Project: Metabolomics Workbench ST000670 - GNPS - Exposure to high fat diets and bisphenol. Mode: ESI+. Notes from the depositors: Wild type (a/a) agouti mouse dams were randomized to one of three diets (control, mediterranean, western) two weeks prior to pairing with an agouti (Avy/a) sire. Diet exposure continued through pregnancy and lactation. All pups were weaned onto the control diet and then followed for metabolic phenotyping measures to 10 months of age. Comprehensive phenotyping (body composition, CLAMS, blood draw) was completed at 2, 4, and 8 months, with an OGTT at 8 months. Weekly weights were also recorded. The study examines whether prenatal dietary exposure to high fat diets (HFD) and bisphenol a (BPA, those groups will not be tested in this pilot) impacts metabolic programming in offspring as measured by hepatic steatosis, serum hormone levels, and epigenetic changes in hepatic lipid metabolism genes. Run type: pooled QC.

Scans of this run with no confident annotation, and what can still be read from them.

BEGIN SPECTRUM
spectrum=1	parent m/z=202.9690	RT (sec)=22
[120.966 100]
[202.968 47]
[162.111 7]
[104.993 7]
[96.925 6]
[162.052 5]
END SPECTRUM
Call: Likely salt cluster ion: C2H6O6PNa2+.

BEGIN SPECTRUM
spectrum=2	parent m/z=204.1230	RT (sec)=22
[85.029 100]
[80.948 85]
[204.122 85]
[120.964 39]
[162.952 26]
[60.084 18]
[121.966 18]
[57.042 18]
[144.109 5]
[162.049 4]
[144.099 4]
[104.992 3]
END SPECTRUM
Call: [M]+ of C9H18NO4; a weak lead is Acetylcarnitine, CC(=O)OC(CC(=O)O)C[N+](C)(C)C or something close to it.

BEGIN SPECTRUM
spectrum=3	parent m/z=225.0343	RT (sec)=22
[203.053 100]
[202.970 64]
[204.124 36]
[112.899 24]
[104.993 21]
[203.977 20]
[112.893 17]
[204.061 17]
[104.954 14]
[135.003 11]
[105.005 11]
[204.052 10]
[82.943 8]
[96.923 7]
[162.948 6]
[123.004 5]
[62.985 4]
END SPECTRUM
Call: Reads as inorganic or metal-containing ion. This scan alone may not settle the call.

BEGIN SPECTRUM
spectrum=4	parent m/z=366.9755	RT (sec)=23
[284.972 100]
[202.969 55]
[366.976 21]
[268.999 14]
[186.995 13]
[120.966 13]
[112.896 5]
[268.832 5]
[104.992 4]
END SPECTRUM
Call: Reads as inorganic or metal-containing ion.

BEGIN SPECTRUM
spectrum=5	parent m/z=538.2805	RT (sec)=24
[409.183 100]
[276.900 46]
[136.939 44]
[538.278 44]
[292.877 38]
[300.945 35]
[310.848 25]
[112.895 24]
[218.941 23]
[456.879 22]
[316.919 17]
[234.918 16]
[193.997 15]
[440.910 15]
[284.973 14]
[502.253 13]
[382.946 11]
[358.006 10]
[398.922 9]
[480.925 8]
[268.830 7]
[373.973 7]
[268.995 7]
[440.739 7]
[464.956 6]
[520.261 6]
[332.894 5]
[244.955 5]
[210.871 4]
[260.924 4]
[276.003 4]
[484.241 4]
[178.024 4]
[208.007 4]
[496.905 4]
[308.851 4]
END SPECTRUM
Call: Ion formula probably C26H45NNaO7S+. This ion alone may not settle the call. Much of the strong signal is not assigned to this ion.

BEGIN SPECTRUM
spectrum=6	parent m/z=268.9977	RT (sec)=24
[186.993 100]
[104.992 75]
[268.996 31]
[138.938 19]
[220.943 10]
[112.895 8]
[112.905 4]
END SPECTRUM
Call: Likely salt cluster ion: C6H9O6Na4+.

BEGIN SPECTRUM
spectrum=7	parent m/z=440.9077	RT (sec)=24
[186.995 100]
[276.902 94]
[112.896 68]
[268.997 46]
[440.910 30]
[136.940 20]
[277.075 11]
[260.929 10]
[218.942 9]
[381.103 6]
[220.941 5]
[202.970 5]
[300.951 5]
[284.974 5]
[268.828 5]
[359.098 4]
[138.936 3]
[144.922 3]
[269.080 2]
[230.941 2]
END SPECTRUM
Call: Likely salt cluster ion: C8H12O8ClNa4K2+.

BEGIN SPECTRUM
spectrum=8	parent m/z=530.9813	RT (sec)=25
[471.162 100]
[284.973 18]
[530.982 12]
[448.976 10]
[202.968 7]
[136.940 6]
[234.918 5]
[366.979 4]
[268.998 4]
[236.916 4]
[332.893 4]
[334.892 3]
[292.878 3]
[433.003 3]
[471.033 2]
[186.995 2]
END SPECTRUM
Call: Reads as inorganic or metal-containing ion.

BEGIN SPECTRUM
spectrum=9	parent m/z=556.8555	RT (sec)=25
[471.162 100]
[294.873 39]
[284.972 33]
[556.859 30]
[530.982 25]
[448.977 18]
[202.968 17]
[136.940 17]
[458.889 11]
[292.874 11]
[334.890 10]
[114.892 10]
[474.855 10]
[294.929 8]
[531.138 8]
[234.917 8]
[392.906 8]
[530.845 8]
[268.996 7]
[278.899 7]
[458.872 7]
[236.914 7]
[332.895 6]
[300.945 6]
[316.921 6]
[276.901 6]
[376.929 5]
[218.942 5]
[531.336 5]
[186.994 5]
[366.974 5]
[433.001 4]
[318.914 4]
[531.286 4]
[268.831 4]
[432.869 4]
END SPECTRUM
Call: Reads as inorganic or metal-containing ion.

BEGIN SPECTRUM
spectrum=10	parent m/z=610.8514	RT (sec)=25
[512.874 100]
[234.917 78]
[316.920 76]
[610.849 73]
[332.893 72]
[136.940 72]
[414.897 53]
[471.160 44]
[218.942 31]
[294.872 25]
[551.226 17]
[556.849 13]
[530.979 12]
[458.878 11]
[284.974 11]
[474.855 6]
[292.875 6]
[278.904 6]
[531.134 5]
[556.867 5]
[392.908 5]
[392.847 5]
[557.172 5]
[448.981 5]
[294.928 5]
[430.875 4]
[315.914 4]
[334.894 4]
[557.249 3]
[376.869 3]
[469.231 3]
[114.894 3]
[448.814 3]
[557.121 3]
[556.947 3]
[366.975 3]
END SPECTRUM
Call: Reads as inorganic or metal-containing ion.

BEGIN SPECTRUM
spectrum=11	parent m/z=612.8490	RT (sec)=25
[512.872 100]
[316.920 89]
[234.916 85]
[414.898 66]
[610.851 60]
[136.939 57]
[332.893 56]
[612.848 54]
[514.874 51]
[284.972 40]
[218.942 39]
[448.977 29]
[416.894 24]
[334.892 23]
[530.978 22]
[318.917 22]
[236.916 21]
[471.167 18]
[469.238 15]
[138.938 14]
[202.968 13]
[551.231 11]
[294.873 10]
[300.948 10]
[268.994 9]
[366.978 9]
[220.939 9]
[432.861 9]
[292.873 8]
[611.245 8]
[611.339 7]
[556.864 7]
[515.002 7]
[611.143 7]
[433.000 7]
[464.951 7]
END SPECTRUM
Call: Reads as inorganic or metal-containing ion.

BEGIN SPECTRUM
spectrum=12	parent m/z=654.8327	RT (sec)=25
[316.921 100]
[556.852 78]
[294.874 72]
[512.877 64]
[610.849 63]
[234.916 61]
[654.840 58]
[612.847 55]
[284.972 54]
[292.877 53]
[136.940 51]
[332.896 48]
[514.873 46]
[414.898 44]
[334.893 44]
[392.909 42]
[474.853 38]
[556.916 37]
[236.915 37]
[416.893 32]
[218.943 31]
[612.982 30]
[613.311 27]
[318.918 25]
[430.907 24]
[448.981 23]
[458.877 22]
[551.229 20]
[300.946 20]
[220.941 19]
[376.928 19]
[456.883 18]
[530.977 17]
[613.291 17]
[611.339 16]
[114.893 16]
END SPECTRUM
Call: Reads as inorganic or metal-containing ion. This scan alone may not settle the call.

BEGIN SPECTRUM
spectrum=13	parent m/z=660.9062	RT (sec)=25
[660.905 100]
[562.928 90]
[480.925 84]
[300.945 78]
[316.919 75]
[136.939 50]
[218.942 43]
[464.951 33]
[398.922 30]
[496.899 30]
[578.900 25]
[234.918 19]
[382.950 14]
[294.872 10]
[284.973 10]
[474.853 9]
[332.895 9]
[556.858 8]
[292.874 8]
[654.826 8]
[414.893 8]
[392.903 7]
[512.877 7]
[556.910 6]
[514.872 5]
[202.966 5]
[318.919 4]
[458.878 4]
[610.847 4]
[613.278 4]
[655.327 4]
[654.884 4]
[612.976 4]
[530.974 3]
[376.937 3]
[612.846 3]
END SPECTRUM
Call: Reads as inorganic or metal-containing ion.

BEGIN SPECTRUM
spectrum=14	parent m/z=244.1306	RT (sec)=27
[188.070 100] "C11H10NO2+"
[160.076 62] "C10H10NO+"
[130.064 54] "C9H8N+"
[69.071 54] "C5H9+"
[203.054 48]
[142.034 45]
[142.064 36] "C10H8N+"
[226.179 34]
[209.153 27]
[143.073 20] "C10H9N+•"
[179.072 15] "C13H9N+•"
[176.070 15] "C10H10NO2+"
[168.080 15] "C12H10N+"
[143.081 14]
[102.094 11]
[184.081 5]
[169.088 5]
[55.058 3]
END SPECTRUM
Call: Likely formula C15H17NO2 ([M+H]+, ion C15H18NO2+).

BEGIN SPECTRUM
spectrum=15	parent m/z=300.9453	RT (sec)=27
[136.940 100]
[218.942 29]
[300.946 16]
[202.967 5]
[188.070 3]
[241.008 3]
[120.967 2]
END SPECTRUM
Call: Reads as inorganic or metal-containing ion.

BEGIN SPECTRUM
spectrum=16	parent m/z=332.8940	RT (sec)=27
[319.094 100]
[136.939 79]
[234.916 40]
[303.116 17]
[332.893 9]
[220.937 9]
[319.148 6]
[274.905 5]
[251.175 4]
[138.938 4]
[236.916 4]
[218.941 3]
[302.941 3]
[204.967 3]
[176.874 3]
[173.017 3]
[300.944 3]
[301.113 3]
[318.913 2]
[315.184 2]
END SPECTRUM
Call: Reads as inorganic or metal-containing ion.
